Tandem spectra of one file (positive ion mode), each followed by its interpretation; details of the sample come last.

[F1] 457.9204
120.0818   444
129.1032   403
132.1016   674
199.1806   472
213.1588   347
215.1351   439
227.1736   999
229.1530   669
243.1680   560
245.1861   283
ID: No annotation. Retention 257 s.

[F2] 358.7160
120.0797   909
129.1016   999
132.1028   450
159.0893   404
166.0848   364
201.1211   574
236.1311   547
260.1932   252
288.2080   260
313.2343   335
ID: Low-mass fragments fit 120.0797 C8H10N+. Retention 231 s.

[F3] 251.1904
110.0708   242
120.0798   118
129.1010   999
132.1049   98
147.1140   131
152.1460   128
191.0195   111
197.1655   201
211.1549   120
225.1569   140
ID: No annotation. Retention 186 s.

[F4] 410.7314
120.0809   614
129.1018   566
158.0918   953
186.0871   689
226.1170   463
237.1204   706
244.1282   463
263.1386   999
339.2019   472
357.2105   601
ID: Low-mass fragments fit 120.0809 C8H10N+. Retention 252 s.

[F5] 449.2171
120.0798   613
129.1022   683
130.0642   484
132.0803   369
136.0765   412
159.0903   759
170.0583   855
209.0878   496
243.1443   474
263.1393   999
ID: Low-mass fragments fit 132.0803 C9H10N+, 130.0642 C9H8N+, 129.1022 C6H13N2O+, 120.0798 C8H10N+. Retention 271 s.

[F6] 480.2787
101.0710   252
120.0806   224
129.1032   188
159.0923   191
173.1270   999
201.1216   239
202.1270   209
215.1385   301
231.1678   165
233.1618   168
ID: Low-mass fragments fit 120.0806 C8H10N+, 101.0710 C4H9N2O+. Retention 227 s.

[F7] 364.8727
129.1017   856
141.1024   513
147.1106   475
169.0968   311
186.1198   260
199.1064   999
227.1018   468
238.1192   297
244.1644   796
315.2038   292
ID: Low-mass fragments fit 141.1024 C7H13N2O+. Retention 169 s.

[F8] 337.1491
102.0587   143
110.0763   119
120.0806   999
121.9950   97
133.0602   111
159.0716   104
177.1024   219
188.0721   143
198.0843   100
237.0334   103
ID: Low-mass fragments fit 120.0806 C8H10N+. Retention 71 s.

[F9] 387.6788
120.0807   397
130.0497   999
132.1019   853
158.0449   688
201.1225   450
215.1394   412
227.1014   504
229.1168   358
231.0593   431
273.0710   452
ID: Low-mass fragments fit 132.1019 C6H14NO2+, 130.0497 C5H8NO3+, 120.0807 C8H10N+. Retention 251 s.

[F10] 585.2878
127.0858   514 [C6H11N2O+]
155.0814   999 [C7H11N2O2+]
169.1341   228 [C9H17N2O+]
252.1328   745 [C12H18N3O3+]
253.1355   122
323.2076   488 [C16H27N4O3+]
351.2023   261
431.2082   121 [C13H31N6O10+]
438.2301   188
585.2869   147 [precursor]
ID: Best ion formula, uncertain: C25H41N6O10+. Retention 188 s.
Candidates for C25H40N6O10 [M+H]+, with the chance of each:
CC(C)C(NC(=O)C1CCCN1C(=O)C1CCCN1C(=O)CN)C(=O)NC(CO)C(=O)NC(CCC(=O)O)C(=O)O (in silico) 0.18
none of these 0.82

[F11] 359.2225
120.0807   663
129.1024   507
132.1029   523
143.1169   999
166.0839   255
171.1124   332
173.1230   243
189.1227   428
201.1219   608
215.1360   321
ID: Low-mass fragments fit 129.1024 C6H13N2O+, 120.0807 C8H10N+. Retention 229 s.

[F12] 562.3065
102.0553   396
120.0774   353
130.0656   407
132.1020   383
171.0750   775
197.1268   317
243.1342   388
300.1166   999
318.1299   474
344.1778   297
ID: Low-mass fragments fit 132.1020 C6H14NO2+, 130.0656 C9H8N+, 102.0553 C4H8NO2+. Retention 225 s.

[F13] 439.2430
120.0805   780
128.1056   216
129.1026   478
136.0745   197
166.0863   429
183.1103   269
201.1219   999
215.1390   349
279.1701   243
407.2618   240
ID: Low-mass fragments fit 129.1026 C6H13N2O+, 120.0805 C8H10N+. Retention 246 s.

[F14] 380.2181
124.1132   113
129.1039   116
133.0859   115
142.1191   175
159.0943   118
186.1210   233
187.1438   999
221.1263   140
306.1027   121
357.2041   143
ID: Low-mass fragments fit 133.0859 C6H13O3+. Retention 226 s.

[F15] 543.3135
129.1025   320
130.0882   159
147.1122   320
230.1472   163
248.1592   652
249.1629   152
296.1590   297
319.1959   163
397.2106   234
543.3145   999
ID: Low-mass fragments fit 129.1025 C6H13N2O+. Retention 184 s.

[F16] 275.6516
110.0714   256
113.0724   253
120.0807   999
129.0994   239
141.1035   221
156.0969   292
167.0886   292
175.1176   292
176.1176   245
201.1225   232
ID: No annotation. Retention 231 s.

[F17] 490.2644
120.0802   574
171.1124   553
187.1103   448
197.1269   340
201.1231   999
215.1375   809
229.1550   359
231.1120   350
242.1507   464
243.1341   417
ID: Low-mass fragments fit 120.0802 C8H10N+. Retention 227 s.

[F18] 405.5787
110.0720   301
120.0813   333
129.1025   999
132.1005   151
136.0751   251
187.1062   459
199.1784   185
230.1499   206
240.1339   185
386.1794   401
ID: Low-mass fragments fit 129.1025 C6H13N2O+, 120.0813 C8H10N+. Retention 196 s.

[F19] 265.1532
97.9912   143
103.0554   143
105.0727   94
116.9629   94
118.0619   96
120.0806   999 [C8H10N+]
129.1039   168
152.0798   94
185.0932   115
202.1022   105
ID: C14H21N2O3+; most likely C14H20N2O3 as [M+H]+. No structure assigned. Retention 132 s.

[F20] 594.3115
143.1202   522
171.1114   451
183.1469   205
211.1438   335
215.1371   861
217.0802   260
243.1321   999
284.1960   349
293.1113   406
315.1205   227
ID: No annotation. Retention 225 s.

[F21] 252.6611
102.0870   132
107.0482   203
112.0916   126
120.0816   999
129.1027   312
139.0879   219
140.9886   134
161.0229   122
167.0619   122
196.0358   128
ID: Not annotated. Retention 237 s.

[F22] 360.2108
115.0872   168 [C5H11N2O+]
120.0813   254 [C8H10N+]
129.0999   250
141.1035   171
156.1021   295 [C8H14NO2+]
159.0914   158 [C10H11N2+]
183.1120   169 [C9H15N2O2+]
201.1224   999 [C9H17N2O3+]
202.1253   201
212.0903   169 [C10H14NO4+]
ID: Best ion formula, uncertain: C16H30N3O6+. Retention 220 s.
Candidates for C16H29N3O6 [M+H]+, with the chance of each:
Asp-Ile-Ile, CCC(C)C(NC(=O)C(NC(=O)C(N)CC(=O)O)C(C)CC)C(=O)O 0.18
Asp-Ile-Leu, CCC(C)C(NC(=O)C(N)CC(=O)O)C(=O)NC(CC(C)C)C(=O)O 0.08
Asp-Leu-Ile, CCC(C)C(NC(=O)C(CC(C)C)NC(=O)C(N)CC(=O)O)C(=O)O 0.07
Asp-Leu-Leu, CC(C)CC(NC(=O)C(CC(C)C)NC(=O)C(N)CC(=O)O)C(=O)O 0.06
Leu-Asp-Ile, CCC(C)C(NC(=O)C(CC(=O)O)NC(=O)C(N)CC(C)C)C(=O)O 0.03
none of these 0.58

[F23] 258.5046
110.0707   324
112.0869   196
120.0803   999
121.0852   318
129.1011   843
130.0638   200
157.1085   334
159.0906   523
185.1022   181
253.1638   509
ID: Unassigned. Retention 232 s.

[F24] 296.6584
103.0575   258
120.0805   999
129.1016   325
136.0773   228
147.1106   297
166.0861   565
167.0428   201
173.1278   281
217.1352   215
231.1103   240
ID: No annotation. Retention 91 s.

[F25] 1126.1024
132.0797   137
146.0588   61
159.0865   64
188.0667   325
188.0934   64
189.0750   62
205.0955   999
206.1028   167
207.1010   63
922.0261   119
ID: Low-mass fragments fit 132.0797 C9H10N+. Retention 89 s.

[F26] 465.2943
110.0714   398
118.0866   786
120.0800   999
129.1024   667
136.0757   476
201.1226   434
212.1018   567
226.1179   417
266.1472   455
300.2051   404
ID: Low-mass fragments fit 136.0757 C8H10NO+, 129.1024 C6H13N2O+, 120.0800 C8H10N+, 118.0866 C5H12NO2+. Retention 266 s.

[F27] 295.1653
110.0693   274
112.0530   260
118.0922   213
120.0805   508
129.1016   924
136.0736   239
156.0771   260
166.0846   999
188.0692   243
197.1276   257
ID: Best ion formula, uncertain: C15H23N2O4+. The call may need more than this one scan. Retention 64 s.

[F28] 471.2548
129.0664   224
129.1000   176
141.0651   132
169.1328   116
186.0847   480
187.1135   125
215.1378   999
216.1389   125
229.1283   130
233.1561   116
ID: Low-mass fragments fit 141.0651 C6H9N2O2+. Retention 169 s.

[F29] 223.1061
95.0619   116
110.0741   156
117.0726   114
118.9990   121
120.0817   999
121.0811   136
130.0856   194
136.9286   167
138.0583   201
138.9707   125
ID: C11H15N2O3+; most likely C11H14N2O3 as [M+H]+. No structure assigned. Much of the strong signal is not assigned to this ion. Retention 63 s.

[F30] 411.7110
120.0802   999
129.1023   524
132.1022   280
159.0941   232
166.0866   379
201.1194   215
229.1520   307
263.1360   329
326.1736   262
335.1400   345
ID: Low-mass fragments fit 132.1022 C6H14NO2+, 129.1023 C6H13N2O+, 120.0802 C8H10N+. Retention 261 s.

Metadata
Sample origin: Homo sapiens
Acquired on: maXis
Study design: Sputum from cystic fibrosis patients was cultured at different pH values (5 to 8.5) to see how pH changes the sputum metabolome. Each patient sample is compared across the pH series, with uncultured sputum and a control series (Con) also included.
Sample: treatment: uncultured sputum; clinical group: cystic fibrosis; material: cystic fibrosis sputum
Study: WinCF pH Experiment Dec 2015
Accession: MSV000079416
